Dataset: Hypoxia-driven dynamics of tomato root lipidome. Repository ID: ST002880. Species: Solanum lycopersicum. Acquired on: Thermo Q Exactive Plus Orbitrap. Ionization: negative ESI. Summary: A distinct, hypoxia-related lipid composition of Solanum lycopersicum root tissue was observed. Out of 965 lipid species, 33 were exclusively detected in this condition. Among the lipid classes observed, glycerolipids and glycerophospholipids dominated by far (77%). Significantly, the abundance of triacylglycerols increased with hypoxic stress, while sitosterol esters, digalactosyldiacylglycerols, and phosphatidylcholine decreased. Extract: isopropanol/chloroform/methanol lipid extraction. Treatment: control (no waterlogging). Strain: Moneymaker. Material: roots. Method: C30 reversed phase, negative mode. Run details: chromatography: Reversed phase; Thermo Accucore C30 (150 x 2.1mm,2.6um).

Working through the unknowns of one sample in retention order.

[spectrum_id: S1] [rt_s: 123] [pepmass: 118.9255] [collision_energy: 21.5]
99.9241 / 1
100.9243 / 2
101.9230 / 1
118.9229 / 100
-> Reads as inorganic or metal-containing ion.

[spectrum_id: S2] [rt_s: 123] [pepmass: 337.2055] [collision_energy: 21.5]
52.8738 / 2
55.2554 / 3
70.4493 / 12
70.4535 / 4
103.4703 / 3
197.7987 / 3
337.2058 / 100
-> Best ion formula, uncertain: C16H33O5S-. Another ion of the same compound would help confirm this.

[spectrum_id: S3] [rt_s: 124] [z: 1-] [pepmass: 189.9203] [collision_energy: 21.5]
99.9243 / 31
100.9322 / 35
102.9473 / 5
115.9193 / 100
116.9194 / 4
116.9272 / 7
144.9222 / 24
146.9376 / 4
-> Reads as inorganic or metal-containing ion.

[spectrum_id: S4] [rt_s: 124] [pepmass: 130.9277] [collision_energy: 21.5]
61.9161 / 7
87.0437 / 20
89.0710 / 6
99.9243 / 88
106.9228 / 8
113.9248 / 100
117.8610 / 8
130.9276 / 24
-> Reads as inorganic or metal-containing ion.

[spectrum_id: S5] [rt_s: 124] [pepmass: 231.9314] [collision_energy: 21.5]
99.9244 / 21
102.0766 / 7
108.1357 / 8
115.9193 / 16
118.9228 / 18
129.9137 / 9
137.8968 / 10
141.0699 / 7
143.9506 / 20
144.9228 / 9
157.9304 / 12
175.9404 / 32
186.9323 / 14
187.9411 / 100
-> Reads as inorganic or metal-containing ion.

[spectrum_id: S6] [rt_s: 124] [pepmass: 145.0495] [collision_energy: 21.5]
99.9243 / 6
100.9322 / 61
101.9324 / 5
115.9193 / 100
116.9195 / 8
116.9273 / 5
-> Reads as inorganic or metal-containing ion. The spectrum may be mixed.

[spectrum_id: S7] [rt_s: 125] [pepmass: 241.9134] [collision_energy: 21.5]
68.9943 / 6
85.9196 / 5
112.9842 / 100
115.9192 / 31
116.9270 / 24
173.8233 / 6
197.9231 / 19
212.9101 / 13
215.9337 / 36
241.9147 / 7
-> Reads as inorganic or metal-containing ion.

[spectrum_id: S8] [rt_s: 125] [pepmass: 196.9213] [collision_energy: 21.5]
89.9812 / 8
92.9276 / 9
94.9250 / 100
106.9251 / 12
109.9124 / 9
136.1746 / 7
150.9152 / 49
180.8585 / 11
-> Reads as inorganic or metal-containing ion. A better scan would help confirm this.

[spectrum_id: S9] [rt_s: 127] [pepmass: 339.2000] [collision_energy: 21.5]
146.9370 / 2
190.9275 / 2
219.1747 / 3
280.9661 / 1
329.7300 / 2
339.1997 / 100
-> Ion formula C19H31O3S-; adduct and structure open. A better scan would help confirm this.

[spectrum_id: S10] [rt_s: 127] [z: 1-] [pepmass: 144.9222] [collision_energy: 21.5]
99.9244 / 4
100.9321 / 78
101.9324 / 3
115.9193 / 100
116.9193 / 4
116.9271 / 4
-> Reads as inorganic or metal-containing ion.

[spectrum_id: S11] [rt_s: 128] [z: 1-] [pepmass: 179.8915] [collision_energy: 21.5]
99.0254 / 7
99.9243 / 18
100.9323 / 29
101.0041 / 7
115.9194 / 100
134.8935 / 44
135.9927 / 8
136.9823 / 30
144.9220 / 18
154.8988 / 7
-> Reads as inorganic or metal-containing ion.

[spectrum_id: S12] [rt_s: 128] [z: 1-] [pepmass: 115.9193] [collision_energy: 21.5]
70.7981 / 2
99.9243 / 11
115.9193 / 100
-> Reads as inorganic or metal-containing ion. A better scan would help confirm this.

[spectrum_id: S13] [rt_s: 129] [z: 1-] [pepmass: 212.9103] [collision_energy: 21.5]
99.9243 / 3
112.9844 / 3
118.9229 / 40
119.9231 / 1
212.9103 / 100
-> Reads as inorganic or metal-containing ion.

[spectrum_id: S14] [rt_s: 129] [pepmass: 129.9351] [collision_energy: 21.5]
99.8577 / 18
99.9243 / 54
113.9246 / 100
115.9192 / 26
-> Reads as inorganic or metal-containing ion.

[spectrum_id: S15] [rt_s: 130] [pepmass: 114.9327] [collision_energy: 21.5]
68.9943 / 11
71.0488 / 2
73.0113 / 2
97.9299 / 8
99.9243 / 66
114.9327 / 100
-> Reads as inorganic or metal-containing ion. A better scan would help confirm this.

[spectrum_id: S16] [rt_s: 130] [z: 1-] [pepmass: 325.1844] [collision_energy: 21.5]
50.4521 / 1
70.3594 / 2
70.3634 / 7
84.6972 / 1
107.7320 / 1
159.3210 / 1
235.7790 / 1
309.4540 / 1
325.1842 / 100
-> Ion formula C18H29O3S-; adduct and structure open. A better scan would help confirm this.

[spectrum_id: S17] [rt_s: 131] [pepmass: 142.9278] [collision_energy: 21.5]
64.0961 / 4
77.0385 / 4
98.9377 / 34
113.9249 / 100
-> Reads as inorganic or metal-containing ion.

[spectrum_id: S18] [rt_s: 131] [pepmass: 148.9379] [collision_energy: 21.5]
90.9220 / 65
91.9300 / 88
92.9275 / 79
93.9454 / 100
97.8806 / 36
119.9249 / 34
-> Reads as inorganic or metal-containing ion. The spectrum may be mixed.

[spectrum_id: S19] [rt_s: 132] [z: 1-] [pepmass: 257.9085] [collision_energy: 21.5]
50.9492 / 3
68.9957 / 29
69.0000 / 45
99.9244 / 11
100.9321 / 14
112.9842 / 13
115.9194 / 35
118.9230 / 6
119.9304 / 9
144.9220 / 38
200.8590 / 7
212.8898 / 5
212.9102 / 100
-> Reads as inorganic or metal-containing ion.

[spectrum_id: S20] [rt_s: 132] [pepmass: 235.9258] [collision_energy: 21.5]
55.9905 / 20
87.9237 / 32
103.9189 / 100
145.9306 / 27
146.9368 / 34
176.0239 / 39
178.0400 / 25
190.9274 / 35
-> Reads as inorganic or metal-containing ion.

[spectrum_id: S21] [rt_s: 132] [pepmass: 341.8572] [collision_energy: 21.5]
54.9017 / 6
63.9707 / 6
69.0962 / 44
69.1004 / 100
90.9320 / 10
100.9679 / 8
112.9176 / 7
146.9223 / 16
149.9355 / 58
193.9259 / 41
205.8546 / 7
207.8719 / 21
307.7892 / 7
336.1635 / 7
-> Reads as inorganic or metal-containing ion. A better scan would help confirm this.

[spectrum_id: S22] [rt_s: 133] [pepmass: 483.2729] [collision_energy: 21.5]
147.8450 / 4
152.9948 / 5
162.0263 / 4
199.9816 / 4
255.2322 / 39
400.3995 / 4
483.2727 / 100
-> Probably LPG 16:0, C22H45O9P, as [M-H]-.
Annotated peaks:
  m/z 152.9948 C3H6O5P-
  m/z 255.2322 C16H31O2-
  m/z 483.2727 precursor

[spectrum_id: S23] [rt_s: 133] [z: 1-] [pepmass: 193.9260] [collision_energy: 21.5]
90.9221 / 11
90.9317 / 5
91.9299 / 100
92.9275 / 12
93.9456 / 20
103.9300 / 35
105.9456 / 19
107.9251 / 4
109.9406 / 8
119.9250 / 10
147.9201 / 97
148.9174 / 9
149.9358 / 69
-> Reads as inorganic or metal-containing ion.

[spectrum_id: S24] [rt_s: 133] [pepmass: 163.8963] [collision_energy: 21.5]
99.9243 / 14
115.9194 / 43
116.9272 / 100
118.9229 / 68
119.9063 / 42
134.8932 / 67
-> Reads as inorganic or metal-containing ion.

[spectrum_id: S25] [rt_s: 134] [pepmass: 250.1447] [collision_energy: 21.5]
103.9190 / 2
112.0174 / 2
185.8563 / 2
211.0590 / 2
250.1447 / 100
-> Reads as inorganic or metal-containing ion. A better scan would help confirm this.

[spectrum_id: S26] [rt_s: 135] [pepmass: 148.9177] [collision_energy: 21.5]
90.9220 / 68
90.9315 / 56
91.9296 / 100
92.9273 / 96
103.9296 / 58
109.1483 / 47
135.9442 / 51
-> Reads as inorganic or metal-containing ion.

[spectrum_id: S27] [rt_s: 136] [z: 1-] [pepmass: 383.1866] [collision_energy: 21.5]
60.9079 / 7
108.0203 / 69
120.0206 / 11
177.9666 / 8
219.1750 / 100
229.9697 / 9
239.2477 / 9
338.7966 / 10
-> Best ion formula, uncertain: C23H27O5-.
Annotated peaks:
  m/z 219.1750 C15H23O-

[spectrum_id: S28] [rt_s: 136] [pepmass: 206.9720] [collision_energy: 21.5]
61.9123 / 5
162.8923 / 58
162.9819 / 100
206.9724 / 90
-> Reads as inorganic or metal-containing ion. A better scan would help confirm this.

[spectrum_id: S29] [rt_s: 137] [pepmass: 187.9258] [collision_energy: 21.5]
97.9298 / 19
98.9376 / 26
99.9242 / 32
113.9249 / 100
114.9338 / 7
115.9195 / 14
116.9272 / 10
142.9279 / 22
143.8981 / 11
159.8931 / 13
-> Reads as inorganic or metal-containing ion.
